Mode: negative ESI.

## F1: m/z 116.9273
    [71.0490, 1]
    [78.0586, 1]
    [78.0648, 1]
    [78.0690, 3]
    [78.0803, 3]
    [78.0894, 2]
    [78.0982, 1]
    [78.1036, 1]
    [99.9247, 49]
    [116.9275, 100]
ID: Likely inorganic or metal-containing ion. This scan alone may not settle the call. Elutes at 0.2 min.

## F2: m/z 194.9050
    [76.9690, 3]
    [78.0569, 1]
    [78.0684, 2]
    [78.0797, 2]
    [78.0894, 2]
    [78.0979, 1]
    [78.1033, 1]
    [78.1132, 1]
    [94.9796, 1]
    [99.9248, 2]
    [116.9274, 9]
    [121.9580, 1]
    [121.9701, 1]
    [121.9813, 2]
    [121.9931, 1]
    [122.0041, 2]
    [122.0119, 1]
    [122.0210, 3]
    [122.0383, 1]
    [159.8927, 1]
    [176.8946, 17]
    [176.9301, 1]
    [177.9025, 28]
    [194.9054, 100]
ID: Likely inorganic or metal-containing ion. This scan alone may not settle the call. Elutes at 0.2 min.

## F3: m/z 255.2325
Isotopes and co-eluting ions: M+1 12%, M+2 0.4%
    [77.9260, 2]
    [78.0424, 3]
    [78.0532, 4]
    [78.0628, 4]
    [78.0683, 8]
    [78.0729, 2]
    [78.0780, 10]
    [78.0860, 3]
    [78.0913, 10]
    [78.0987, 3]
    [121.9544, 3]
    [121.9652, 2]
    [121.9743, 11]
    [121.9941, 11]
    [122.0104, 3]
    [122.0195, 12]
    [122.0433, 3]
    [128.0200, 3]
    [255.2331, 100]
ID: Best ion formula, uncertain: C16H31O2-. Elutes at 1.3 min.

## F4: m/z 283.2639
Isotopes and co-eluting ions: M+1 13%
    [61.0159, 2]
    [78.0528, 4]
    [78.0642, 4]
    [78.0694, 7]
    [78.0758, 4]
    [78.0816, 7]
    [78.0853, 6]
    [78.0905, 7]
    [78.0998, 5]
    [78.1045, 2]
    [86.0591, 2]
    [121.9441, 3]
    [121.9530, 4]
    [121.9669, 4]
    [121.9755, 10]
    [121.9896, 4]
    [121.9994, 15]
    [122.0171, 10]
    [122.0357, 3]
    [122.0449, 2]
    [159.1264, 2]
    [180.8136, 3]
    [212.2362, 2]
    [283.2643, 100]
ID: Best ion formula, uncertain: C18H35O2-. This scan alone may not settle the call. Elutes at 1.3 min.

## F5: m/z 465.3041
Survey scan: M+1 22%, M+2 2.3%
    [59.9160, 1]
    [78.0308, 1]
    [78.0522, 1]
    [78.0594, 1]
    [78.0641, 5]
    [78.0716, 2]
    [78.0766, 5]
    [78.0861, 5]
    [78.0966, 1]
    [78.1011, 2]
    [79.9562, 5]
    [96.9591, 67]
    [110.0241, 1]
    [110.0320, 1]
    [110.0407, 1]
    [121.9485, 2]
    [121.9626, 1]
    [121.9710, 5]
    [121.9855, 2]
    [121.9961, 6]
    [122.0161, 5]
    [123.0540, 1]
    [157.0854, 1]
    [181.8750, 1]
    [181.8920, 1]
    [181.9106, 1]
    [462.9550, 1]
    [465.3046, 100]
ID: Best ion formula, uncertain: C27H45O4S-. Elutes at 2.2 min.

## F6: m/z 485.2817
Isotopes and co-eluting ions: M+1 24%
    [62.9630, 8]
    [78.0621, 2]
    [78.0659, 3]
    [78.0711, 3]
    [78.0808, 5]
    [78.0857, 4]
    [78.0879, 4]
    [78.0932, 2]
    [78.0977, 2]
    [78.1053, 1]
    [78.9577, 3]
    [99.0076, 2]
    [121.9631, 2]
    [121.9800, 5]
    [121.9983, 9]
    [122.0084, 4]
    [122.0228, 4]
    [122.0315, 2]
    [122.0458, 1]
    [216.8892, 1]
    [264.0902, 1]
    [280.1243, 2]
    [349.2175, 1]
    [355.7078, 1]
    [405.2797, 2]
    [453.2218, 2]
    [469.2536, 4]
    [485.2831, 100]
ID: Best ion formula, uncertain: C29H42O4P-. Elutes at 2.3 min.

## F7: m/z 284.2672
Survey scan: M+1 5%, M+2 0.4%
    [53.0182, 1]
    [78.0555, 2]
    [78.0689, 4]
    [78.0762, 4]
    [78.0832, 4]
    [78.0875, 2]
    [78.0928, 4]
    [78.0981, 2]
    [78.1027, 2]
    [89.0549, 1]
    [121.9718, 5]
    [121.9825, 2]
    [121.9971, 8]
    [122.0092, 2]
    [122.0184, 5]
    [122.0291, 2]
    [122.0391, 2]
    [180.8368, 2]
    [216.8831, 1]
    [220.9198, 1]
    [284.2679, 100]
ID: Best ion formula, uncertain: C18H35O2-. The selected precursor is its M+1 isotope peak. Elutes at 2.3 min.

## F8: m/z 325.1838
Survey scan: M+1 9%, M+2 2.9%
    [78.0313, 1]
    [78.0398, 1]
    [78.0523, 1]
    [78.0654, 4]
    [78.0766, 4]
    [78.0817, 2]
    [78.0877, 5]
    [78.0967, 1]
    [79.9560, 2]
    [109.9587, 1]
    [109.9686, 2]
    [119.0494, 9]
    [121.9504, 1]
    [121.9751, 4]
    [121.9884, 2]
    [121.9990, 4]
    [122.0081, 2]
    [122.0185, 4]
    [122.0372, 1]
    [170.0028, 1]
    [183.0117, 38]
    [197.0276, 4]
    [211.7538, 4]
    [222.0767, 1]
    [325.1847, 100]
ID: Likely formula C18H30O3S ([M-H]-, ion C18H29O3S-). Elutes at 2.4 min.

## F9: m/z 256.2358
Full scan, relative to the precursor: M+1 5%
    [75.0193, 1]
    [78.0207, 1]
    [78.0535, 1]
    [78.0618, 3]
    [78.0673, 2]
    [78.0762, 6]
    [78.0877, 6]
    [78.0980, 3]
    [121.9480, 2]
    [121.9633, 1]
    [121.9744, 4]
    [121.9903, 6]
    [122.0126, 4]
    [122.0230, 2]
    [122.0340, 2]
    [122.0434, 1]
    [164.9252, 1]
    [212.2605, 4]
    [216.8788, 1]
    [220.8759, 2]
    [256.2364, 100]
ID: Best ion formula, uncertain: C16H31O2-. The selected precursor is its M+1 isotope peak. Elutes at 2.4 min.

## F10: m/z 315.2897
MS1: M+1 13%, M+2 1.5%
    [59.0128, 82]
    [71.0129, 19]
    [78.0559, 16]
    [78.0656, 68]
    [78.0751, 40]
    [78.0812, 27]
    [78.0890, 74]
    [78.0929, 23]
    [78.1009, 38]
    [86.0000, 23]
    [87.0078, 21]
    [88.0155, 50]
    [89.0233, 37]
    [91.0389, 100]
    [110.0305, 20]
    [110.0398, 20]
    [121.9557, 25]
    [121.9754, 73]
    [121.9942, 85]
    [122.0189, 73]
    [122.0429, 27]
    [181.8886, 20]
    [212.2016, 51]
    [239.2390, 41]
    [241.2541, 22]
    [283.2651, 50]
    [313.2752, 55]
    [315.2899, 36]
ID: The ion is C19H39O3-. Much of the strong signal is not assigned to this ion. Elutes at 2.4 min.

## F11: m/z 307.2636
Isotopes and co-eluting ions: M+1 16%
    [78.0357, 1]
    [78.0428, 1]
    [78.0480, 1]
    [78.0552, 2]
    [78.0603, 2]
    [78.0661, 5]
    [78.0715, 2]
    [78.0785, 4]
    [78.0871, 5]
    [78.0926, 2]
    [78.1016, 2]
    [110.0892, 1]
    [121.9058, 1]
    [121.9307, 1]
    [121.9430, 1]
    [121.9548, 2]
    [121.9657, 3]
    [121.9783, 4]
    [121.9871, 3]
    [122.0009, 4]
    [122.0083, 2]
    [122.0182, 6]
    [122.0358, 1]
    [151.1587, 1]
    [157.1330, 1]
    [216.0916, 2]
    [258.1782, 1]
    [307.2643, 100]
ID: Best ion formula, uncertain: C20H35O2-. Elutes at 2.4 min.

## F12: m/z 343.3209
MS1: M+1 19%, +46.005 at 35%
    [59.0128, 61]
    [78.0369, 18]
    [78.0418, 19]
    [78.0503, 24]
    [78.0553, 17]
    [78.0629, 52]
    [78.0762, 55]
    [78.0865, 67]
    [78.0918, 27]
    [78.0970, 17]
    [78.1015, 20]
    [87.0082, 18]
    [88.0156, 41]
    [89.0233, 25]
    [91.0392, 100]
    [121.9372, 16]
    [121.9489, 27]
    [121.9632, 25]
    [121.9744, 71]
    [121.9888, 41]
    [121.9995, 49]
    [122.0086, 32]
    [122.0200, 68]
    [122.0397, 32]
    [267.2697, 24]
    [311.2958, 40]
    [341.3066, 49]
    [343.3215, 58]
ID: Best ion formula, uncertain: C21H43O3-. This scan alone may not settle the call. Much of the strong signal is not assigned to this ion. Elutes at 2.4 min.

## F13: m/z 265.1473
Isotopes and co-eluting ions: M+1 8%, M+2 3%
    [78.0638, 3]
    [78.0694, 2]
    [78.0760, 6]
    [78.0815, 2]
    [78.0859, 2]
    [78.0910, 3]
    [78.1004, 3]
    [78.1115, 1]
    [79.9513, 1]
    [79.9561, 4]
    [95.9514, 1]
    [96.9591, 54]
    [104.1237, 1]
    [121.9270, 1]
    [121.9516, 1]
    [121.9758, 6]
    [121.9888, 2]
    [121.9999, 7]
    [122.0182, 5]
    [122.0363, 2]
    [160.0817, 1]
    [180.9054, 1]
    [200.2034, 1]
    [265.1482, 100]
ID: Likely formula C12H26O4S ([M-H]-, ion C12H25O4S-). Elutes at 2.5 min.

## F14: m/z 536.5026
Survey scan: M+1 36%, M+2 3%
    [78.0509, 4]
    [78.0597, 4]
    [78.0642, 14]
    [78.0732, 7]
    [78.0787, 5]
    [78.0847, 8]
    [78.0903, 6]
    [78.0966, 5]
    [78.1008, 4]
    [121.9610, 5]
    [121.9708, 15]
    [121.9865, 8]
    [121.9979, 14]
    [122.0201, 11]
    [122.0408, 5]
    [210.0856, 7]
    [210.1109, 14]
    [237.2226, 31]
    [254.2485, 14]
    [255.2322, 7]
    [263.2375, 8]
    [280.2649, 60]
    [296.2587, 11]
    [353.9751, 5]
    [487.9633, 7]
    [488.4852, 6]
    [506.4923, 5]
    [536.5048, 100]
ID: The ion is C34H66NO3-. This scan alone may not settle the call. Elutes at 2.5 min.

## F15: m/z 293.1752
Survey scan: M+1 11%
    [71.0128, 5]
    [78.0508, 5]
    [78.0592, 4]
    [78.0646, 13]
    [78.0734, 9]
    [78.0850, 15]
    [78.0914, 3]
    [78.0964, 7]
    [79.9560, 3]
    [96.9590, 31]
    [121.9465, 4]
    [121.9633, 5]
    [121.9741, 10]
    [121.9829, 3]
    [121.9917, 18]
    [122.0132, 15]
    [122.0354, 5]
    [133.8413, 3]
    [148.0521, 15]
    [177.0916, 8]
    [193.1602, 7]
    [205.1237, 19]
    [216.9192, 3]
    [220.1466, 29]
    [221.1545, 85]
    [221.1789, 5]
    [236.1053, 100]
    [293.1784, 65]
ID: The ion is C17H25O4-. Elutes at 2.6 min.

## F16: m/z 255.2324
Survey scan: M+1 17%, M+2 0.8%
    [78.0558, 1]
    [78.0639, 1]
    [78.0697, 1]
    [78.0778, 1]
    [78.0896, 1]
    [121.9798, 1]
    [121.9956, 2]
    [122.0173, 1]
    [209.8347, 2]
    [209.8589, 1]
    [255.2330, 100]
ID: Best ion formula, uncertain: C16H31O2-. This scan alone may not settle the call. Elutes at 2.6 min.

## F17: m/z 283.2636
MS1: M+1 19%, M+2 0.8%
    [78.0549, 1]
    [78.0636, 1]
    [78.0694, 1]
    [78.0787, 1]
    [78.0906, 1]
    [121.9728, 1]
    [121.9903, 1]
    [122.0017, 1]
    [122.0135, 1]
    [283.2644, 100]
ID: The ion is C18H35O2-. Elutes at 2.6 min.

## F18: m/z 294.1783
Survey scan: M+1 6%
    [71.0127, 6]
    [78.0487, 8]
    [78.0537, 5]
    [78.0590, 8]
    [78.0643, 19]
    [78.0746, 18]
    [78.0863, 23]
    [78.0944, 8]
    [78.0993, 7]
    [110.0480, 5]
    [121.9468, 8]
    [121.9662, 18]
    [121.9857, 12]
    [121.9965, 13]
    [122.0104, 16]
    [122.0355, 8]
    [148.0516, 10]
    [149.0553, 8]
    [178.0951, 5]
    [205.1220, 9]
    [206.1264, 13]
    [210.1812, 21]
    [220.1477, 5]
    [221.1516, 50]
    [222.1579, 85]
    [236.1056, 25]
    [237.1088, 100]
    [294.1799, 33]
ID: Best ion formula, uncertain: C17H25O4-. The selected precursor is its M+1 isotope peak. Elutes at 2.7 min.

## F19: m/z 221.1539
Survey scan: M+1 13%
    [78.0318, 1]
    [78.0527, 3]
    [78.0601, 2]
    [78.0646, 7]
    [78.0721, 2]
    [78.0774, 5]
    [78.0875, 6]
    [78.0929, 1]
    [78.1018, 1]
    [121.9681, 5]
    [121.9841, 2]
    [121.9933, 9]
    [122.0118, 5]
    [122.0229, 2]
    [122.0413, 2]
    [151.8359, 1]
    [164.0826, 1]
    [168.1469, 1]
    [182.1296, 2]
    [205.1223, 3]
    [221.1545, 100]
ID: The ion is C14H21O2-. Possibly formed in the source. Elutes at 2.8 min.

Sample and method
Organism or sample type: Mus musculus
Mass spectrometer: Thermo Q Exactive HF hybrid Orbitrap
Sample metadata: treatment: vehicle (control); material: cultured cells; vehicle: Vehicle; chromatography: HILIC; SeQuant ZIC- pHILIC (150 x 2.1mm, 5um)
Dataset: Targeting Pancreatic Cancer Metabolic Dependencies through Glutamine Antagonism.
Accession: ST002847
